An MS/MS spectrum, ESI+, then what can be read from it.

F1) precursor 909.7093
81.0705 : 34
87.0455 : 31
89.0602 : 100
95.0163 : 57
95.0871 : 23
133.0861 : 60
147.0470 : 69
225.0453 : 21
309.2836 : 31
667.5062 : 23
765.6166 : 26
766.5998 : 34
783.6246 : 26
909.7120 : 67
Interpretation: Low-mass fragments fit 133.0861 C6H13O3+, 89.0602 C4H9O2+, 81.0705 C6H9+. Often a marker: 133.0861 (polyethylene glycol unit), 89.0602 (polyethylene glycol unit); isomers are possible. tR 7.3 min.

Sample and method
Source given for the study: environmental samples
Mass spectrometer: Q-Exactive
Preparation in this study: Swabs of environmental surfaces, extracted and analysed by untargeted LC-MS/MS on a Q-Exactive.
Run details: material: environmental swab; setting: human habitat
Dataset: MS Human Habitat Group 2
Keywords: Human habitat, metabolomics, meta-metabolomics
